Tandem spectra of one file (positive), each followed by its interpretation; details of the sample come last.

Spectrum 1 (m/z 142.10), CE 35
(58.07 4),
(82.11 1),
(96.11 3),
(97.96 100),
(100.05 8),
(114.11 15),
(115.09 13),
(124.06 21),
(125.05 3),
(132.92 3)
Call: Tentative composition C6H12N3O+. A better scan would help confirm this. RT 13.4 min.

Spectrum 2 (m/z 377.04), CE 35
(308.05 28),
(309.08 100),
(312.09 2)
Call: Likely inorganic or metal-containing ion. A better scan would help confirm this. RT 13.5 min.

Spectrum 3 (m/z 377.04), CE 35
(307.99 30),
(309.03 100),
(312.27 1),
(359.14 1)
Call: Likely inorganic or metal-containing ion. A better scan would help confirm this. RT 13.5 min.

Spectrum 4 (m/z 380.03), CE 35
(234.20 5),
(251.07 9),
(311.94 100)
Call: Likely inorganic or metal-containing ion. A better scan would help confirm this. RT 13.5 min.

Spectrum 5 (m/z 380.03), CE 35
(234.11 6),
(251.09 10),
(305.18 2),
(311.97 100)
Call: Likely inorganic or metal-containing ion. A better scan would help confirm this. RT 13.6 min.

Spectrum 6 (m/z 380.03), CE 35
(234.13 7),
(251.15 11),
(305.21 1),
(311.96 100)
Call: Likely inorganic or metal-containing ion. A better scan would help confirm this. RT 13.6 min.

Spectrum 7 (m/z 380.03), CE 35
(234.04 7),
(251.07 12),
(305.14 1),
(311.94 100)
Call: Likely inorganic or metal-containing ion. A better scan would help confirm this. RT 13.6 min.

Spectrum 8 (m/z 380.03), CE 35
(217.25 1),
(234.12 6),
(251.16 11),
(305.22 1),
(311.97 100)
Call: Likely inorganic or metal-containing ion. A better scan would help confirm this. RT 13.7 min.

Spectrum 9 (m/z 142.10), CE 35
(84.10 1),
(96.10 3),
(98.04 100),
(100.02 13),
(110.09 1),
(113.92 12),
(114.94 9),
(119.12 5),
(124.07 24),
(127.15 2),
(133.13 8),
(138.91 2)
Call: Tentative composition C6H12N3O+. A better scan would help confirm this. RT 13.7 min.

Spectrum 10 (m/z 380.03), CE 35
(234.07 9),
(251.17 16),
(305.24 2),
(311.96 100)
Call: Likely inorganic or metal-containing ion. A better scan would help confirm this. RT 13.7 min.

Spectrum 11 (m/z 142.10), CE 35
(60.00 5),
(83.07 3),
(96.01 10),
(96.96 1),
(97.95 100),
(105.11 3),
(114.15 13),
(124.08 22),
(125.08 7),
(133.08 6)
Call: Ion formula C6H12N3O+; adduct and structure open. A better scan would help confirm this. RT 13.7 min.

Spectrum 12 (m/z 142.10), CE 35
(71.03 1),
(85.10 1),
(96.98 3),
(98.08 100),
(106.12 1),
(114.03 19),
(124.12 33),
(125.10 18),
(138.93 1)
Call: Ion formula C6H12N3O+; adduct and structure open. A better scan would help confirm this. RT 13.7 min.

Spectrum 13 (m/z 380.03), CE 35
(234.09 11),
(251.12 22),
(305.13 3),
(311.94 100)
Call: Likely inorganic or metal-containing ion. A better scan would help confirm this. RT 13.7 min.

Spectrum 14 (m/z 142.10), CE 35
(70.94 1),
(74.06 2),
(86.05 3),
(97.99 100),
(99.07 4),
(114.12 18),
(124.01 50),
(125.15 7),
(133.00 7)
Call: Ion formula C6H12N3O+; adduct and structure open. A better scan would help confirm this. RT 13.8 min.

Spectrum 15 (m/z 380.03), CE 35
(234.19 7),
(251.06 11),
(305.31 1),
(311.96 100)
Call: Likely inorganic or metal-containing ion. A better scan would help confirm this. RT 13.8 min.

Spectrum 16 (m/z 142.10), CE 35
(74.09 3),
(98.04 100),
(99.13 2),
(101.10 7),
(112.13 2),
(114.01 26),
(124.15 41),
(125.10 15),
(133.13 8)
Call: Ion formula C6H12N3O+; adduct and structure open. A better scan would help confirm this. RT 13.8 min.

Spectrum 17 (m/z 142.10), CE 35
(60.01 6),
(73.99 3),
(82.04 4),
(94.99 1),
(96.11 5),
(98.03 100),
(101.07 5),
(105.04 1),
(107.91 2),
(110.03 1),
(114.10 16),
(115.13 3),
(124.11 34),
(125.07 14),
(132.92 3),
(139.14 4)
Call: Ion formula C6H12N3O+; adduct and structure open. A better scan would help confirm this. RT 13.8 min.

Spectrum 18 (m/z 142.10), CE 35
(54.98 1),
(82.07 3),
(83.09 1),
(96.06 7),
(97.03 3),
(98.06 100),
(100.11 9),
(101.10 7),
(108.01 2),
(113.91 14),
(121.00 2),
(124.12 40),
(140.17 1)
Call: Tentative composition C6H12N3O+. A better scan would help confirm this. RT 13.8 min.

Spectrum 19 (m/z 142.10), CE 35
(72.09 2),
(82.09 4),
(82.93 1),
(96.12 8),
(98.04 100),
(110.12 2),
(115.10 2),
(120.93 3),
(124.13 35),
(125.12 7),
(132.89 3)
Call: Ion formula C6H12N3O+; adduct and structure open. A better scan would help confirm this. RT 13.9 min.

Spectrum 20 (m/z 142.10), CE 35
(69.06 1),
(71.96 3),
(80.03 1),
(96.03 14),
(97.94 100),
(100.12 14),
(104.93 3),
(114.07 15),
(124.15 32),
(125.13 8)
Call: Tentative composition C6H12N3O+. A better scan would help confirm this. RT 13.9 min.

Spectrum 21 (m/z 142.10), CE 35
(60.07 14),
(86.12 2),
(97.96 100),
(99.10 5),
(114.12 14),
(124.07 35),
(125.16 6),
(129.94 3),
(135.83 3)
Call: Tentative composition C6H12N3O+. A better scan would help confirm this. RT 13.9 min.

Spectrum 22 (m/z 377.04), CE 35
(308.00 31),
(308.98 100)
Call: Likely inorganic or metal-containing ion. A better scan would help confirm this. RT 14.0 min.

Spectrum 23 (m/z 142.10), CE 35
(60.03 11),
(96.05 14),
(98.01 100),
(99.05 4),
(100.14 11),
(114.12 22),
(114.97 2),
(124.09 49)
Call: Ion formula C6H12N3O+; adduct and structure open. A better scan would help confirm this. RT 14.0 min.

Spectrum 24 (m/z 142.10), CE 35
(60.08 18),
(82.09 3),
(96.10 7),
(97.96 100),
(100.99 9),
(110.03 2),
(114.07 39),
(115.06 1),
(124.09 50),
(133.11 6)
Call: Tentative composition C6H12N3O+. A better scan would help confirm this. RT 14.0 min.

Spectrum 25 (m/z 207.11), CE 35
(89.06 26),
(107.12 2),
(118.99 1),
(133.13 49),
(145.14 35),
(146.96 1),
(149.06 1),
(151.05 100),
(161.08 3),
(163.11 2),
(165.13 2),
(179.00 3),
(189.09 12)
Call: Tentative composition C11H15N2O2+. This ion alone may not settle the call. RT 14.0 min.

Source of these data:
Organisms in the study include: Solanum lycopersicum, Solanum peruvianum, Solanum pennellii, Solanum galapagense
MS platform: LTQ-FT (Thermo Fisher Scientific)
Run details: tissue: fruit; cultivar: Micro-Tom; organism: Solanum lycopersicum
Project: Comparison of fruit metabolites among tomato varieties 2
